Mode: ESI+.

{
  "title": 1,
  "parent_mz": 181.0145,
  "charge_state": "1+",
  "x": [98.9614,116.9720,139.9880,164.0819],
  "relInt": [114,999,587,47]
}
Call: Reads as inorganic or metal-containing ion. (p = 0.80). Retention 11.7 min.

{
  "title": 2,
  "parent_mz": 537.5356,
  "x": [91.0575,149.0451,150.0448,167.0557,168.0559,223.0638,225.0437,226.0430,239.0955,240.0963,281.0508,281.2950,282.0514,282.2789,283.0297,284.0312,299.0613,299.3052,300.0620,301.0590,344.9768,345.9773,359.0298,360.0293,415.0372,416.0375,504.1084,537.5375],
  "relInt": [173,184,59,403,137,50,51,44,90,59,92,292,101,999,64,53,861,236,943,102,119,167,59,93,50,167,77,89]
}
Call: Ion C34H69N2O2+, likely [M+H]+ of C34H68N2O2; structure open. Much of the strong signal is not assigned to this ion. Retention 11.7 min.

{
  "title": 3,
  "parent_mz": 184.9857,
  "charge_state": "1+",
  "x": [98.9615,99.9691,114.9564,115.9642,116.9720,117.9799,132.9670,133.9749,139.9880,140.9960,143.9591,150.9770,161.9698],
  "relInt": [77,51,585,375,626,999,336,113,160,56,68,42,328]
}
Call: Reads as inorganic or metal-containing ion. (p = 0.80). Retention 11.7 min.

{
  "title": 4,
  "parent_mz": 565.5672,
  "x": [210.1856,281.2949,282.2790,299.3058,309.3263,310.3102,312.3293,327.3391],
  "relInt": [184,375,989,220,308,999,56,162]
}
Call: Likely N-[2-(hexadecanoylamino)ethyl]octadecanamide, CCCCCCCCCCCCCCCCCC(=O)NCCNC(=O)CCCCCCCCCCCCCCC or a close isomer (C36H72N2O2, [M+H]+). Class: Fatty Acyls. (p = 0.73). Retention 11.8 min.
Assigned peaks: 210.1856 C13H24NO+ | 281.2949 C18H37N2+ | 282.2790 C18H36NO+ | 299.3058 C18H39N2O+ | 309.3263 C20H41N2+ | 310.3102 C20H40NO+
Ranked candidates for C36H72N2O2 [M+H]+: N-[2-(hexadecanoylamino)ethyl]octadecanamide, CCCCCCCCCCCCCCCCCC(=O)NCCNC(=O)CCCCCCCCCCCCCCC: 0.73 | other: 0.27

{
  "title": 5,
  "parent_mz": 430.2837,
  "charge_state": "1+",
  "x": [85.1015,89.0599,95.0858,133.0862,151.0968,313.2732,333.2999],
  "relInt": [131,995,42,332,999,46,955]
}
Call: Likely 2-[2-(2-tridecoxyethoxy)ethoxy]ethyl hydrogen sulfate, CCCCCCCCCCCCCOCCOCCOCCOS(=O)(=O)O or a close isomer (C19H40O7S, [M+NH4]+). (p = 0.72). Retention 11.8 min.
Assigned peaks: 85.1015 C6H13+ | 89.0599 C4H9O2+ | 95.0858 C7H11+ | 133.0862 C6H13O3+ | 151.0968 C6H15O4+ | 333.2999 C19H41O4+ loss of H3NO3S
Ranked candidates for C19H40O7S [M+NH4]+: 2-[2-(2-tridecoxyethoxy)ethoxy]ethyl hydrogen sulfate, CCCCCCCCCCCCCOCCOCCOCCOS(=O)(=O)O: 0.72 | other: 0.28

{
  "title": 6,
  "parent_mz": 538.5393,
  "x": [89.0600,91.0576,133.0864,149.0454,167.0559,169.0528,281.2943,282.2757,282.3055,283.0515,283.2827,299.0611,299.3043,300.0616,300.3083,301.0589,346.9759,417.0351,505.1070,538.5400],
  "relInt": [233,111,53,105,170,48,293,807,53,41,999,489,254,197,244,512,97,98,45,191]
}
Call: The ion is C34H69N2O2+. The selected precursor is its M+1 isotope peak. Retention 11.8 min.

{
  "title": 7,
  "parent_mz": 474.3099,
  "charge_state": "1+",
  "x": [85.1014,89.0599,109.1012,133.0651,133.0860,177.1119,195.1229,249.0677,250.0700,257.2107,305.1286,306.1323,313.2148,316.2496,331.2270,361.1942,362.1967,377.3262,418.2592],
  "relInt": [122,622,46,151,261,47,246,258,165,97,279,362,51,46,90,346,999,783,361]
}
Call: Ion formula probably C21H48NO8S+. A better scan would help confirm this. Retention 11.8 min.

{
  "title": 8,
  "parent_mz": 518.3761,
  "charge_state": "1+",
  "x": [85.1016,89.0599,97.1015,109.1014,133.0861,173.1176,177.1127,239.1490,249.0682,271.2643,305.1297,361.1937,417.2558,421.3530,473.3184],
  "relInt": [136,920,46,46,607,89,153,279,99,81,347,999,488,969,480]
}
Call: Losses from the precursor: C2H7N to 473.3184. Small ions: 173.1176 C9H17O3+, 133.0861 C6H13O3+, 89.0599 C4H9O2+, 85.1016 C6H13+. Possible markers: 133.0861 (polyethylene glycol unit), 89.0599 (polyethylene glycol unit). Retention 11.9 min.

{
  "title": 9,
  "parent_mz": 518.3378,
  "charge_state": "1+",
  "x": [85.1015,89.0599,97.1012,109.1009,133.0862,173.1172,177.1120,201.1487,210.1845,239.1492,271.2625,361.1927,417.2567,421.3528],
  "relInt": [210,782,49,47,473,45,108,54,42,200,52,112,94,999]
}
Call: Tentatively CCCCCCCCCCCCCOCCOCCOCCOCCOCCOS(=O)(=O)O or a related isomer (C23H48O9S, [M+NH4]+). (p = 0.69). Retention 11.9 min.
Assigned peaks: 85.1015 C6H13+ | 89.0599 C4H9O2+ | 97.1012 C7H13+ | 109.1009 C8H13+ | 133.0862 C6H13O3+ | 173.1172 C9H17O3+ | 177.1120 C8H17O4+ | 201.1487 C11H21O3+ | 239.1492 C10H23O6+ | 421.3528 C23H49O6+ loss of H3NO3S
Ranked candidates for C23H48O9S [M+NH4]+: CCCCCCCCCCCCCOCCOCCOCCOCCOCCOS(=O)(=O)O: 0.69 | other: 0.31

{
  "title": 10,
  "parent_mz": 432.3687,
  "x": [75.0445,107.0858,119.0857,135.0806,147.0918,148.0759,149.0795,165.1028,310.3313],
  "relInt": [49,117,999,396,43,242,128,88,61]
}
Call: Ion formula probably C27H47N2O2+. The selected precursor is its M+1 isotope peak. (p = 0.70). Retention 11.9 min.

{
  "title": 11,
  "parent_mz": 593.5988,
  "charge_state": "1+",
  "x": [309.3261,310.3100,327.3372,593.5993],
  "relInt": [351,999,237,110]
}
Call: Likely CCCCCCCCCCCCCCCCCC(=O)NCCNC(=O)CCCCCCCCCCCCCCCCC or a close isomer (C38H76N2O2, [M+H]+). (p = 0.75). Retention 11.9 min.
Assigned peaks: 309.3261 C20H41N2+ | 310.3100 C20H40NO+ | 327.3372 C20H43N2O+ | 593.5993 C38H77N2O2+ (precursor)
Ranked candidates for C38H76N2O2 [M+H]+: CCCCCCCCCCCCCCCCCC(=O)NCCNC(=O)CCCCCCCCCCCCCCCCC: 0.75 | other: 0.25

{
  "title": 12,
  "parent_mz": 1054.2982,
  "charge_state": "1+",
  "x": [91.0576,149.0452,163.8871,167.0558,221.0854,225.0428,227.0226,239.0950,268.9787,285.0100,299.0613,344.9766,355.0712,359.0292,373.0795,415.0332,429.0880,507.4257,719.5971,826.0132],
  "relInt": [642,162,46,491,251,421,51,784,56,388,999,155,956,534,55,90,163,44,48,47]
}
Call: Reads as siloxane background ion. (p = 0.95). Retention 11.9 min.

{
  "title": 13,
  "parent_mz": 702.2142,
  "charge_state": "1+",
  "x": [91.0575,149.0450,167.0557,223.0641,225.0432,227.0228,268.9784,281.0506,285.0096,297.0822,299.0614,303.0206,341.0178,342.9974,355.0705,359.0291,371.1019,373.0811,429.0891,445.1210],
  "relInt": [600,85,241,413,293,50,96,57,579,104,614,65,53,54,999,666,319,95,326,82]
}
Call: Reads as siloxane background ion. (p = 0.95). Retention 11.9 min.

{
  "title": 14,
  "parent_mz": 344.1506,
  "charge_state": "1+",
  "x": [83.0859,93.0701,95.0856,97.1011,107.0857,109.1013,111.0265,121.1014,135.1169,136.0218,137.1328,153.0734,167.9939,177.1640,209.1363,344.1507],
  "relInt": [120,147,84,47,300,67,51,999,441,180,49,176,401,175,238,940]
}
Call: Tentative formulas, best first: C20H26NS2+ 0.84. If right, neutral C20H25NS2, [M+H]+. Under C20H26NS2+: peaks explained: 209.1363 C13H21S+, 177.1640 C13H21+, 167.9939 C7H6NS2+, 153.0734 C9H13S+, 137.1328 C10H17+, 136.0218 C7H6NS+, 135.1169 C10H15+, 121.1014 C9H13+, 111.0265 C6H7S+, 109.1013 C8H13+, 107.0857 C8H11+, 97.1011 C7H13+, 95.0856 C7H11+, 93.0701 C7H9+, 83.0859 C6H11+. Retention 12.0 min.

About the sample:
Instrument: Q-Exactive
Run type: blank
Method: Q-Exactive LC-MS/MS
Title: DOM Scripps Pier - 02162016
Repository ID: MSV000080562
